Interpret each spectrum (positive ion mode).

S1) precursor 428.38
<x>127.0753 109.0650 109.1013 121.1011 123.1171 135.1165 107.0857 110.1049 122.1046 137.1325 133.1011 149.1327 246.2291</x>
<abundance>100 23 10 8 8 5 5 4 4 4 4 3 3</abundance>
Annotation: Small ions: 135.1165 C10H15+, 127.0753 C7H11O2+, 123.1171 C9H15+, 109.1013 C8H13+, 109.0650 C7H9O+. RT 7.9 min.

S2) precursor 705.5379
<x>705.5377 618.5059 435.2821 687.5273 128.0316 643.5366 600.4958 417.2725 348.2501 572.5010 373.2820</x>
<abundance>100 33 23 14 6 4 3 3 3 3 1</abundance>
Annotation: No annotation. RT 8.8 min.

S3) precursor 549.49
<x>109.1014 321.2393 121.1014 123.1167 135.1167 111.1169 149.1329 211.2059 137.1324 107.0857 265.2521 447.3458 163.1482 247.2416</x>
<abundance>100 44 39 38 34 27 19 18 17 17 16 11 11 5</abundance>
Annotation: Small ions: 163.1482 C12H19+, 149.1329 C11H17+, 137.1324 C10H17+, 135.1167 C10H15+, 123.1167 C9H15+, 111.1169 C8H15+, 109.1014 C8H13+, 107.0857 C8H11+. RT 8.2 min.

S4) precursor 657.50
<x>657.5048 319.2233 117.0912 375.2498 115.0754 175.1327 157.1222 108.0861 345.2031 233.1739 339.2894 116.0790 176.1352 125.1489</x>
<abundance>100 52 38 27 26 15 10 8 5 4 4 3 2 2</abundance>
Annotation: Small ions: 117.0912 C6H13O2+, 115.0754 C6H11O2+. RT 8.6 min.

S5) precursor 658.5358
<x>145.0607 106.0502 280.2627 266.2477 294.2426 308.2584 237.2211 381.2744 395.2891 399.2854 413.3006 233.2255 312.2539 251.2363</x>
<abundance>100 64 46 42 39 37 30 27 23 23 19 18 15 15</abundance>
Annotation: Small ions: 145.0607 C5H9N2O3+, 106.0502 C3H8NO3+. RT 8.3 min.

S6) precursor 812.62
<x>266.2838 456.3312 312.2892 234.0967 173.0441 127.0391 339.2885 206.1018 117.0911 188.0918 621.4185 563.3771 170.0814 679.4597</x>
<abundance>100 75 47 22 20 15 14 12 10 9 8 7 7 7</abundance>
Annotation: Small ions: 170.0814 C8H12NO3+, 127.0391 C6H7O3+, 117.0911 C6H13O2+. RT 7.9 min.

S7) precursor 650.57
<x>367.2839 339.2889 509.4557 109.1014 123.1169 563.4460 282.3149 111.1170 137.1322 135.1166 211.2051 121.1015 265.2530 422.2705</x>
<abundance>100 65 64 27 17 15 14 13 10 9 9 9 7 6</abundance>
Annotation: Small ions: 137.1322 C10H17+, 135.1166 C10H15+, 123.1169 C9H15+, 111.1170 C8H15+, 109.1014 C8H13+. RT 8.2 min.

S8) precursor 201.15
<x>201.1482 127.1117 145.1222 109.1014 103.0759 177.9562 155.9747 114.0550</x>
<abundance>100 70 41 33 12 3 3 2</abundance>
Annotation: Small ions: 127.1117 C8H15O+, 109.1014 C8H13+, 103.0759 C5H11O2+. RT 7.8 min.

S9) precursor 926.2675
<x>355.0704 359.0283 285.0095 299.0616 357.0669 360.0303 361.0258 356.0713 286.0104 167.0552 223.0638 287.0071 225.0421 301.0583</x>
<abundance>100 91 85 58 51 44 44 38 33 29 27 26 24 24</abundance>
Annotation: Likely siloxane background ion. RT 8.7 min.

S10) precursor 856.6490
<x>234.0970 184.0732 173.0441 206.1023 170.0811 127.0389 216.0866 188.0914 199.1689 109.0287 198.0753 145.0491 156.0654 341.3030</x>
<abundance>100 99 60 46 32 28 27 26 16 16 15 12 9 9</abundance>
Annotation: Small ions: 127.0389 C6H7O3+, 109.0287 C6H5O2+. RT 8.1 min.

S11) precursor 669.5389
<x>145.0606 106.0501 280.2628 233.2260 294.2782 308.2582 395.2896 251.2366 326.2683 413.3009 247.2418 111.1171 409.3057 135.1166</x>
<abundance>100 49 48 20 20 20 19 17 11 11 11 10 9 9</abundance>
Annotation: Small ions: 145.0606 C5H9N2O3+, 135.1166 C10H15+, 111.1171 C8H15+, 106.0501 C3H8NO3+. RT 8.6 min.

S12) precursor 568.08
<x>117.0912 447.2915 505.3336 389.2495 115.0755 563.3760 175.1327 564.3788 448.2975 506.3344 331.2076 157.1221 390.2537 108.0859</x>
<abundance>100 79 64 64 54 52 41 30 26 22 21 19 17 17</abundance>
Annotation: Small ions: 117.0912 C6H13O2+, 115.0755 C6H11O2+. RT 8.1 min.

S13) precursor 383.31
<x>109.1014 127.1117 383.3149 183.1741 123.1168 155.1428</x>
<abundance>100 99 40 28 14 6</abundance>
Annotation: Small ions: 127.1117 C8H15O+, 123.1168 C9H15+, 109.1014 C8H13+. RT 8.8 min.

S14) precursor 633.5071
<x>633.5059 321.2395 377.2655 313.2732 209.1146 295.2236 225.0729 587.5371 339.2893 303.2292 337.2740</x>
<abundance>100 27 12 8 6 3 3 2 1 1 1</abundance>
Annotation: Not annotated. RT 8.5 min.

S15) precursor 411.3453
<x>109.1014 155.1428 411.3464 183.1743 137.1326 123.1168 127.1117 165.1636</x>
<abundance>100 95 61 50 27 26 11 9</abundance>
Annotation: Small ions: 165.1636 C12H21+, 137.1326 C10H17+, 127.1117 C8H15O+, 123.1168 C9H15+, 109.1014 C8H13+. RT 8.8 min.

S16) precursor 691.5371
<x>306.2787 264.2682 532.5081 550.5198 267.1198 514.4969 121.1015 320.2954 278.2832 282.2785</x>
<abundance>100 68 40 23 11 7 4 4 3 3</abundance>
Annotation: Unknown. RT 7.7 min.

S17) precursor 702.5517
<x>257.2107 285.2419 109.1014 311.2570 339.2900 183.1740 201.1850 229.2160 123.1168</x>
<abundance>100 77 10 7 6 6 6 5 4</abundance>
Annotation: Small ions: 109.1014 C8H13+. RT 8.5 min.

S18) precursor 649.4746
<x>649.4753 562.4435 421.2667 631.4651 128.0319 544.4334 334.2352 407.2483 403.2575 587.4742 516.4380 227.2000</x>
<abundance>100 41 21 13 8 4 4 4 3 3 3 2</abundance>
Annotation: No confident match or formula. RT 8.2 min.

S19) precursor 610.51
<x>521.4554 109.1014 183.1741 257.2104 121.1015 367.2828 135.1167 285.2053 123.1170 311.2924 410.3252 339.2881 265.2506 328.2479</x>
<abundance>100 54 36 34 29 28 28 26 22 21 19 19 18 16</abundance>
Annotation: Small ions: 135.1167 C10H15+, 123.1170 C9H15+, 109.1014 C8H13+. RT 7.4 min.

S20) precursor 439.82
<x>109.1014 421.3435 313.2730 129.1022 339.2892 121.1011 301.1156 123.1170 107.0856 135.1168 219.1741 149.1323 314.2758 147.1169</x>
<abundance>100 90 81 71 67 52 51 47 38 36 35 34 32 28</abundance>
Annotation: Small ions: 149.1323 C11H17+, 147.1169 C11H15+, 135.1168 C10H15+, 129.1022 C6H13N2O+, 123.1170 C9H15+, 109.1014 C8H13+, 107.0856 C8H11+. RT 7.4 min.

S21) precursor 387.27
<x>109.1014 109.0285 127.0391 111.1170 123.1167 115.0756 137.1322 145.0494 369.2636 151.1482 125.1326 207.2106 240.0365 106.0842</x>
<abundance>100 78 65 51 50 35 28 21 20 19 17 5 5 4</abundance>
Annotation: Small ions: 151.1482 C11H19+, 137.1322 C10H17+, 127.0391 C6H7O3+, 125.1326 C9H17+, 123.1167 C9H15+, 115.0756 C6H11O2+, 111.1170 C8H15+, 109.1014 C8H13+, 109.0285 C6H5O2+. RT 8.1 min.

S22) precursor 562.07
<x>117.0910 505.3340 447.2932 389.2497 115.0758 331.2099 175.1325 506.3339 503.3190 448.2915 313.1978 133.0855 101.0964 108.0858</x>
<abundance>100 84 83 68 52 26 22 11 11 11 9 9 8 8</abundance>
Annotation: Small ions: 117.0910 C6H13O2+, 115.0758 C6H11O2+, 101.0964 C6H13O+. RT 8.1 min.

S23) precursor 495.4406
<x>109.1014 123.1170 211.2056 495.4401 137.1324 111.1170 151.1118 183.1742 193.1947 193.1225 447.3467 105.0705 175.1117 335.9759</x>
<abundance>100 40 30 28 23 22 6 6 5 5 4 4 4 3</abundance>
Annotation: Small ions: 151.1118 C10H15O+, 137.1324 C10H17+, 123.1170 C9H15+, 111.1170 C8H15+, 109.1014 C8H13+. RT 7.8 min.

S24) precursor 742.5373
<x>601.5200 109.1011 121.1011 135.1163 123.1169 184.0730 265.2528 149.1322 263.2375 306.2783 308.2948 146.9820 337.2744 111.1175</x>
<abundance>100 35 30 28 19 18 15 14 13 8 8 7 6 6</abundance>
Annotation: Small ions: 149.1322 C11H17+, 135.1163 C10H15+, 123.1169 C9H15+, 111.1175 C8H15+, 109.1011 C8H13+. RT 8.0 min.

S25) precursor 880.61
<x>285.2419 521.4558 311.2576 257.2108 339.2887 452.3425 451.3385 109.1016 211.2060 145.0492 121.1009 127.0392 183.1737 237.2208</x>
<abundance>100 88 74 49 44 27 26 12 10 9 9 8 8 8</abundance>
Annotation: Small ions: 127.0392 C6H7O3+, 109.1016 C8H13+. RT 7.8 min.

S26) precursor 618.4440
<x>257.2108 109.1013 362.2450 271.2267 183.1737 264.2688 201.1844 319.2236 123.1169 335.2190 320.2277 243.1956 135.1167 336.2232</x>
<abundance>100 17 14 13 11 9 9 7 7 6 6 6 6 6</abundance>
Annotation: Small ions: 135.1167 C10H15+, 123.1169 C9H15+, 109.1013 C8H13+. RT 7.7 min.

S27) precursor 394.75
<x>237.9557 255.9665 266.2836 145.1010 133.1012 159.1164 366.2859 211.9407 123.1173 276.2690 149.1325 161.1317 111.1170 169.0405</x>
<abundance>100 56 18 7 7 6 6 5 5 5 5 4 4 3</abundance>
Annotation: Small ions: 159.1164 C12H15+, 149.1325 C11H17+, 145.1010 C11H13+, 133.1012 C10H13+, 123.1173 C9H15+. RT 7.8 min.

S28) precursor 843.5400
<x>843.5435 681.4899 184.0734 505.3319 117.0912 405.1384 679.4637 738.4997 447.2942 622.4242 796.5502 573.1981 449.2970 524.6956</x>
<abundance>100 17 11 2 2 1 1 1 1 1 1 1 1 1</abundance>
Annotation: Small ions: 117.0912 C6H13O2+. RT 8.1 min.

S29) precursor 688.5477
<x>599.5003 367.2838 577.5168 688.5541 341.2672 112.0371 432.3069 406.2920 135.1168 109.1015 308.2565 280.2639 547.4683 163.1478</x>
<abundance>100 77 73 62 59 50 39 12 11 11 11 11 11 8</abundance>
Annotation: Small ions: 163.1478 C12H19+, 135.1168 C10H15+, 109.1015 C8H13+. RT 8.1 min.

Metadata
Organisms in the study include: Homo sapiens, Felis catus
Instrument: qExactive
Method: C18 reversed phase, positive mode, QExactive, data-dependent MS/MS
Extract: 70% methanol swab extract
Study: Fermentation Festival Samples GNPS
Tags: Fermentation
MassIVE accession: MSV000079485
